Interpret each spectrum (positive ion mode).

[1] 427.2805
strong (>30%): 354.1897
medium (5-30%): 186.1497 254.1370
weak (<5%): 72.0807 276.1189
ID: Ion formula probably C22H39N2O6+. This scan alone may not settle the call. Estimated probability 0.75. Observed at 393 s.

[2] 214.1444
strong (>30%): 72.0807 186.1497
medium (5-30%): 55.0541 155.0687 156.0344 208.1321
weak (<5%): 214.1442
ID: Composition C11H20NO3+; not identified further. This scan alone may not settle the call. Estimated probability 0.92. Observed at 393 s.

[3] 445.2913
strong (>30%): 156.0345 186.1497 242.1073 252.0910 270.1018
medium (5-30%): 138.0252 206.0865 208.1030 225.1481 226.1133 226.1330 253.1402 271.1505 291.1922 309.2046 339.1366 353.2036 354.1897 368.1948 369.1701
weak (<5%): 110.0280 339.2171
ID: Ion formula probably C22H41N2O7+. Another ion of the same compound would help confirm this. Some main peaks are unassigned, so the spectrum may be mixed. Observed at 393 s.

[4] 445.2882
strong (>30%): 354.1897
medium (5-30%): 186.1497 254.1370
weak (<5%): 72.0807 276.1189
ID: Ion formula probably C22H41N2O7+. Another ion of the same compound would help confirm this. Some main peaks are unassigned, so the spectrum may be mixed. Observed at 394 s.

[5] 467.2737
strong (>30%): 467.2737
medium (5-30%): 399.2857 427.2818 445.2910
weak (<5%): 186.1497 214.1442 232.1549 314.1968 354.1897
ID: Ion C22H40N2NaO7+, likely [M+Na]+ of C22H40N2O7; structure open. Likely class: Peptidomimetics. This scan alone may not settle the call. Estimated probability 0.91. Observed at 393 s.

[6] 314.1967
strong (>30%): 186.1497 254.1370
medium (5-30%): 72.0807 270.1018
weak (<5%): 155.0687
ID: Ion formula probably C16H28NO5+. This scan alone may not settle the call. Observed at 393 s.

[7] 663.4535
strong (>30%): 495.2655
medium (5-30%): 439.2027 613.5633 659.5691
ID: Tentative formulas, best first: C42H64O4P+, score 0.29. Observed at 579 s.

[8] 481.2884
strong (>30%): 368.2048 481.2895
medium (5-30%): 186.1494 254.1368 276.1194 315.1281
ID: Fragment formulas: 254.1368 C11H21NNaO4+, 186.1494 C10H20NO2+. Ion formula probably C23H42N2NaO7+. Estimated probability 0.63. Observed at 414 s.

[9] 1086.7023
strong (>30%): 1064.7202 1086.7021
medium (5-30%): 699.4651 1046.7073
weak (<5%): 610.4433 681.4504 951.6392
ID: Ion formula probably C55H97N7NaO13+. Another ion of the same compound would help confirm this. Observed at 573 s.

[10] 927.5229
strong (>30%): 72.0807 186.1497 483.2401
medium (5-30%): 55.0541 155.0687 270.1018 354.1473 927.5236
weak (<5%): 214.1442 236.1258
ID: By mass alone: 72.0807 C4H10N+, 55.0541 C4H7+. Observed at 393 s.

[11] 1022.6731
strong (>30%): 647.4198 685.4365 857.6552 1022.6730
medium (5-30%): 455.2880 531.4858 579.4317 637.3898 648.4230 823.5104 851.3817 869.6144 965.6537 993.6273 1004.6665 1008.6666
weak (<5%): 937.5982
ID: Peaks explained: 1004.6665 C52H90N7O12+, 965.6537 C50H89N6O12+, 937.5982 C51H81N6O10+, 823.5104 C42H71N4O12+, 579.4317 C28H59N4O8+. Ion formula probably C52H92N7O13+. Estimated probability 0.64. Observed at 592 s.

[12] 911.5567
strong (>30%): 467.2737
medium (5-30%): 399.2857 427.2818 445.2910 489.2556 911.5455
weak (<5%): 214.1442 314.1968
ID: Ion C44H80N4NaO14+, likely [2M+Na]+ of C22H40N2O7; structure open. Likely class: Peptidomimetics. Another ion of the same compound would help confirm this. Estimated probability 0.86. Observed at 393 s.

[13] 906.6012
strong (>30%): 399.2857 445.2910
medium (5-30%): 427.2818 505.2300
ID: Ion C44H84N5O14+, likely [2M+NH4]+ of C22H40N2O7; structure open. Likely class: Peptidomimetics. Another ion of the same compound would help confirm this. Estimated probability 0.86. Observed at 393 s.

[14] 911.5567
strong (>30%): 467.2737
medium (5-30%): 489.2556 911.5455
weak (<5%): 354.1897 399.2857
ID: Ion C44H80N4NaO14+, likely [2M+Na]+ of C22H40N2O7; structure open. Likely class: Peptidomimetics. Another ion of the same compound would help confirm this. Estimated probability 0.86. Observed at 393 s.

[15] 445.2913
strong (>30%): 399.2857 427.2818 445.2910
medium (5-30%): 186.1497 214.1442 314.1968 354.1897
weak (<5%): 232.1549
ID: Ion formula probably C22H41N2O7+. Another ion of the same compound would help confirm this. Estimated probability 0.90. Observed at 393 s.

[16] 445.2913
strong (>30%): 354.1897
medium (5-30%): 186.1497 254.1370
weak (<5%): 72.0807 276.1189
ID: Composition C22H41N2O7+; not identified further. Another ion of the same compound would help confirm this. Some main peaks are unassigned, so the spectrum may be mixed. Observed at 393 s.

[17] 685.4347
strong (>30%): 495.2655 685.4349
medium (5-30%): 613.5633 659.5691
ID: Tentatively Tris(2,4-di-tert-butylphenyl)phosphate, CC(C)(C)c1ccc(OP(=O)(Oc2ccc(C(C)(C)C)cc2C(C)(C)C)Oc2ccc(C(C)(C)C)cc2C(C)(C)C)c(C(C)(C)C)c1 or a related isomer (C42H63O4P, [M+Na]+). This scan alone may not settle the call. Estimated probability 0.67. Observed at 580 s.
Possible structures for C42H63O4P [M+Na]+ (probability): 23% Tris(2,4-di-tert-butylphenyl)phosphate, CC(C)(C)c1ccc(OP(=O)(Oc2ccc(C(C)(C)C)cc2C(C)(C)C)Oc2ccc(C(C)(C)C)cc2C(C)(C)C)c(C(C)(C)C)c1 | 77% other

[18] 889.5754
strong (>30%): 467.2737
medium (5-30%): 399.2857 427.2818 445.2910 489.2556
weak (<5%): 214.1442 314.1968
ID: Ion C44H81N4O14+, likely [2M+H]+ of C22H40N2O7; structure open. Likely class: Peptidomimetics. Another ion of the same compound would help confirm this. Estimated probability 0.84. Observed at 393 s.

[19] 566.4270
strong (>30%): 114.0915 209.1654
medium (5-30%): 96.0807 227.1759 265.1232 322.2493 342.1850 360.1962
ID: [M+H]+ of C30H55N5O5; best candidate, uncertain: O=C1CCCCCNC(=O)CCCCCNC(=O)CCCCCNC(=O)CCCCCNC(=O)CCCCCN1. This scan alone may not settle the call. Estimated probability 0.52. Observed at 211 s.
Possible structures for C30H55N5O5 [M+H]+ (probability): 52% O=C1CCCCCNC(=O)CCCCCNC(=O)CCCCCNC(=O)CCCCCNC(=O)CCCCCN1 | 48% other

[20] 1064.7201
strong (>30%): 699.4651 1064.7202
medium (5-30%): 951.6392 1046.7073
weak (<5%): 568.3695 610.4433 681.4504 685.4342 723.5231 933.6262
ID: Ion C55H98N7O13+, likely [M+H]+ of C55H97N7O13; structure open. Likely class: Peptidomimetics. Estimated probability 0.79. Observed at 573 s.

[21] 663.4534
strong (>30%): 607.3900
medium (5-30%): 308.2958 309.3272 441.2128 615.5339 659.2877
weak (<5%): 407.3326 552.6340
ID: Ion C42H64O4P+, likely [M+H]+ of C42H63O4P; structure open. This scan alone may not settle the call. Estimated probability 0.86. Observed at 585 s.
Possible structures for C42H63O4P [M+H]+ (probability): 34% Tris(2,4-di-tert-butylphenyl)phosphate, CC(C)(C)c1ccc(OP(=O)(Oc2ccc(C(C)(C)C)cc2C(C)(C)C)Oc2ccc(C(C)(C)C)cc2C(C)(C)C)c(C(C)(C)C)c1 | 6% tris[3,5-di(butan-2-yl)phenyl] phosphate, CCC(C)c1cc(OP(=O)(Oc2cc(C(C)CC)cc(C(C)CC)c2)Oc2cc(C(C)CC)cc(C(C)CC)c2)cc(C(C)CC)c1 | 60% other

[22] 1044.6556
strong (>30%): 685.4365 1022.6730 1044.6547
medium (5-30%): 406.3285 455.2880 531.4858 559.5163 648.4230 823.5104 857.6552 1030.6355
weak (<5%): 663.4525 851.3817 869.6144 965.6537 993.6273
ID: Ion formula probably C52H91N7NaO13+. This scan alone may not settle the call. Observed at 592 s.

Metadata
Species: Bacillus
Mass spectrometer: Waters Vion IMS QTof
Strain: Bacillus phylogenetic group B1
Material: fermentation broth supernatant
Extract: ethyl acetate
Run details: chromatography: Reversed phase; ACQUITY UPLC BEH C18 (50 x 2.1mm,1.7um)
Data set: Metabolomics and Molecular Networking-Guided Screening of Bacillus-Derived Bioactive Compounds Against a Highly Lethal Vibrio Species
Accession: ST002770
